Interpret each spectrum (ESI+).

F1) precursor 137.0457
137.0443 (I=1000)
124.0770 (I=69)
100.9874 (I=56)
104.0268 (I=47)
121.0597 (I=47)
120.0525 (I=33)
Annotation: Best ion formula, uncertain: C5H5N4O+. Elutes at 0.5 min.

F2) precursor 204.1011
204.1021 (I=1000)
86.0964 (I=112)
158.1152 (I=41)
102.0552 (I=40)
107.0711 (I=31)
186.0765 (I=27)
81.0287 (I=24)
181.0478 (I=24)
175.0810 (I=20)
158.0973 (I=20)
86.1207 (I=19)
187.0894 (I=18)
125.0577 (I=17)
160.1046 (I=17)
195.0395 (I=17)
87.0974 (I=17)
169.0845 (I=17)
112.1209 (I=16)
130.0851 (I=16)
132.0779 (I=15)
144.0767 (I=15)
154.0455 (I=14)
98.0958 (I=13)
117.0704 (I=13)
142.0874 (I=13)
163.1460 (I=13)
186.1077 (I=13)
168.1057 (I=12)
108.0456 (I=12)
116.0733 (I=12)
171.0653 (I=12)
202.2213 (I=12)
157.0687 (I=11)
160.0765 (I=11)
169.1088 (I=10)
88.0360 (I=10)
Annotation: Best ion formula, uncertain: C12H14NO2+. This scan alone may not settle the call. Elutes at 0.6 min.

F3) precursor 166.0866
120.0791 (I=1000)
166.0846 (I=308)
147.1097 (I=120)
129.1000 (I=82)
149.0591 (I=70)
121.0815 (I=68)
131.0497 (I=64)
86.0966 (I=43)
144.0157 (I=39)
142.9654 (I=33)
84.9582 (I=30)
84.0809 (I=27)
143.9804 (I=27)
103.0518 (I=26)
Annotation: The ion is C9H12NO2+. This scan alone may not settle the call. Elutes at 0.6 min.

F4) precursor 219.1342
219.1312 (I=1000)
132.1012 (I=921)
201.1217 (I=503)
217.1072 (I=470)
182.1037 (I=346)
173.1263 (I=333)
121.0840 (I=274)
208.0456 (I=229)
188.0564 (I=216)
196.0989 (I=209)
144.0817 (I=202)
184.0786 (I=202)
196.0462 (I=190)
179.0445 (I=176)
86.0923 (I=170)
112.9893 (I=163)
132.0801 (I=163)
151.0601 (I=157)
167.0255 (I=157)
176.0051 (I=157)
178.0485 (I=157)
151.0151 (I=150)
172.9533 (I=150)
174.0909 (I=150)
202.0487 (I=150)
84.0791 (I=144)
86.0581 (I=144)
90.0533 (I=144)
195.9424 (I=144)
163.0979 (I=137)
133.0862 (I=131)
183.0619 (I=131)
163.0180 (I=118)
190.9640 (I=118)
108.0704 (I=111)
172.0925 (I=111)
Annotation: Likely formula C9H18N2O4 ([M+H]+, ion C9H19N2O4+). Elutes at 0.7 min.

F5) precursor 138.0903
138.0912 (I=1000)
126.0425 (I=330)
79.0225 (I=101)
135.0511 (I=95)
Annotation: Best ion formula, uncertain: C8H12NO+. This scan alone may not settle the call. Elutes at 0.8 min.

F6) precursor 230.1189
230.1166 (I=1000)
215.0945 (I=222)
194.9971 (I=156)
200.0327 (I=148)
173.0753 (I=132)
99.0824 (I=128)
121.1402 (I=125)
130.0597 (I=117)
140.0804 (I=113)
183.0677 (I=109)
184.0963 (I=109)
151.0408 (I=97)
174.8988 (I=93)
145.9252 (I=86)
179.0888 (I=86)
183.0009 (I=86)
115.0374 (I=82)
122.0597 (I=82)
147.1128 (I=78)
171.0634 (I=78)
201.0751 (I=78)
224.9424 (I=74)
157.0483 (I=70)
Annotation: Best ion formula, uncertain: C14H16NO2+. This scan alone may not settle the call. Elutes at 0.9 min.

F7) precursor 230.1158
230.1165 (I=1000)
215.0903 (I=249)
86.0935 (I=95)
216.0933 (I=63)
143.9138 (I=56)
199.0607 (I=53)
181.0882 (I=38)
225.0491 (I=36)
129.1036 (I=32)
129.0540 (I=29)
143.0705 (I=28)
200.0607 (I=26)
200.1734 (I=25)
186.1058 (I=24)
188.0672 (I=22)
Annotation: Best ion formula, uncertain: C14H16NO2+. This scan alone may not settle the call. Elutes at 1.1 min.

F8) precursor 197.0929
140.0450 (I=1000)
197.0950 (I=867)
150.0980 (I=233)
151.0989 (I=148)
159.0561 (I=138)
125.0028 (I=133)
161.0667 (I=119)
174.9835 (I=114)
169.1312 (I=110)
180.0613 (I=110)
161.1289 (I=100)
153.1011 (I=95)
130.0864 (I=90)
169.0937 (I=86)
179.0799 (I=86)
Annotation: Best ion formula, uncertain: C9H13N2O3+. The call may need more than this one scan. Elutes at 1.4 min.

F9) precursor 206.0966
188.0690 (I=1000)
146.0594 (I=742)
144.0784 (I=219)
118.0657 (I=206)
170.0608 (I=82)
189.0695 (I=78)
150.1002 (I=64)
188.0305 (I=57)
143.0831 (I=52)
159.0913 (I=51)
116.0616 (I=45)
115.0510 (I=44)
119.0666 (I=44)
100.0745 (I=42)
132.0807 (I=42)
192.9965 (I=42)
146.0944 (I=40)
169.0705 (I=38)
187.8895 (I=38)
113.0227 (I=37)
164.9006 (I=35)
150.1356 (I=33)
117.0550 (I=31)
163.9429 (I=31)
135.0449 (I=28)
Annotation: No formula scored well. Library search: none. Elutes at 1.4 min.

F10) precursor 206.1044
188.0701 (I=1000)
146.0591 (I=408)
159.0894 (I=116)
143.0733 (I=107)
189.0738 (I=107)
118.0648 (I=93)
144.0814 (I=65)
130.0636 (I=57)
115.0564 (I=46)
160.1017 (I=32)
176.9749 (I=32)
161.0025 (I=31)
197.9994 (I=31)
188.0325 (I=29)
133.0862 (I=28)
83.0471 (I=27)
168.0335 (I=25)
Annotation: Low-mass fragments fit 144.0814 C10H10N+. No formula scored well. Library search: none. Elutes at 1.4 min.

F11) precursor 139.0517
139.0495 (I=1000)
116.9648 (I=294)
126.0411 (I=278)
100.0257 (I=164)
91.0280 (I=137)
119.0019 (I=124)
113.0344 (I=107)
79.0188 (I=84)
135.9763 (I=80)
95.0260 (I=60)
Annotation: Low-mass fragments fit 113.0344 C4H5N2O2+. No formula scored well. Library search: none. Elutes at 1.7 min.

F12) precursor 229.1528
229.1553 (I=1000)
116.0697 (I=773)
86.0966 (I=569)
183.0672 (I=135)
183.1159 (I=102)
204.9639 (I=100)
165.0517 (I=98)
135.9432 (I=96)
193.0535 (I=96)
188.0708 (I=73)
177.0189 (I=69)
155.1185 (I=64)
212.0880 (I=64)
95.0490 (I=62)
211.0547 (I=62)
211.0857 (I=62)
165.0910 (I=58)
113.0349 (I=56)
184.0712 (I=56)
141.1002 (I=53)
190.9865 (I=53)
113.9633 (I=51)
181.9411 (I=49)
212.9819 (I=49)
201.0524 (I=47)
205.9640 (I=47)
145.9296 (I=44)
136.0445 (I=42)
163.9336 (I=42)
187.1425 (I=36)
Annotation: Low-mass fragments fit 155.1185 C8H15N2O+, 116.0697 C5H10NO2+, 86.0966 C5H12N+. No formula scored well. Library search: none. Elutes at 1.7 min.

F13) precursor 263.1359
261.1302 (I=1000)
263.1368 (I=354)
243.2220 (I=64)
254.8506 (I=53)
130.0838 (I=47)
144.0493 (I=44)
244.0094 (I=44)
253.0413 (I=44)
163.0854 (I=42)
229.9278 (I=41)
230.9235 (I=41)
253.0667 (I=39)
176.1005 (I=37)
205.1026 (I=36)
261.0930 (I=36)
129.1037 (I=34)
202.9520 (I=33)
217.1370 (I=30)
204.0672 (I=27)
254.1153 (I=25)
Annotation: Best ion formula, uncertain: C12H20N2NaO3+. This ion alone may not settle the call. Elutes at 1.8 min.

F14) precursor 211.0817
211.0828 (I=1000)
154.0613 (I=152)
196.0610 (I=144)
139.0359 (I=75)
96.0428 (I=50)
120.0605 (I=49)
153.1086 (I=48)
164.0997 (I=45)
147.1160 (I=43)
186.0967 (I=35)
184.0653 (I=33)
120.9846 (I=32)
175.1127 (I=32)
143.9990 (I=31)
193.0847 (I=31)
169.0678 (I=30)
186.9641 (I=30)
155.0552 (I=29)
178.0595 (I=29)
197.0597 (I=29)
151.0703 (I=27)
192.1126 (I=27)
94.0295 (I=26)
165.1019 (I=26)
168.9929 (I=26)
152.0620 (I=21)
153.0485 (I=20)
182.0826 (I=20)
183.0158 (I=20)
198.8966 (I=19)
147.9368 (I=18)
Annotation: Tentatively 1,3,7-trimethyluric acid, Cn1c(=O)c2c(nc(O)n2C)n(C)c1=O (C8H10N4O3, [M+H]+). Elutes at 1.8 min.

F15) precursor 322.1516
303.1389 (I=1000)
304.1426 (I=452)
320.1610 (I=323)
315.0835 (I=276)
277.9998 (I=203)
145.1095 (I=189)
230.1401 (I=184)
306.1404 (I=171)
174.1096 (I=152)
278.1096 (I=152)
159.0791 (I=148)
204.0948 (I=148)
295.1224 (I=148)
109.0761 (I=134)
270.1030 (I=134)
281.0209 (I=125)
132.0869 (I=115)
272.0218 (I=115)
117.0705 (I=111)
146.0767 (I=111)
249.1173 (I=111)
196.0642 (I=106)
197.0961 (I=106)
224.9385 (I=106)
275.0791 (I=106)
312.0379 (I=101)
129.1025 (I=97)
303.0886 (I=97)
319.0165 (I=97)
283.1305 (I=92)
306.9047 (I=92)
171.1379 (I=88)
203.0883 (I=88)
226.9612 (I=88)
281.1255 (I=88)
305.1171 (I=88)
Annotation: Low-mass fragments fit 171.1379 C10H19O2+, 129.1025 C6H13N2O+, 117.0705 C9H9+, 109.0761 C6H9N2+. No formula scored well. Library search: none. Elutes at 1.9 min.

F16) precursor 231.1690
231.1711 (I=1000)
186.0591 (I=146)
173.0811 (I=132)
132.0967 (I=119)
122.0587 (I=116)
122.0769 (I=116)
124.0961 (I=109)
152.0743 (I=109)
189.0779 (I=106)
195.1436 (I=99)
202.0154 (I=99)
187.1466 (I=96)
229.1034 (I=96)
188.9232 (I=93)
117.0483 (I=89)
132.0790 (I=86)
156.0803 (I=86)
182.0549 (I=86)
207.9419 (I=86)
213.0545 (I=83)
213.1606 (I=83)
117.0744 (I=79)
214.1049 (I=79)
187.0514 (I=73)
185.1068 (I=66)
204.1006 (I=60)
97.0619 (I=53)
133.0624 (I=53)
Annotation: The ion is C11H23N2O3+. This scan alone may not settle the call. Elutes at 1.9 min.

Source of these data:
Organism: Homo sapiens
MS platform: maXis impact HD
Extract: 90% ethanol-water
Material: stool (fecal swab)
Method: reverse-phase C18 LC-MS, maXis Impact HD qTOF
Project: American Gut Phase 1 - Metabolomics
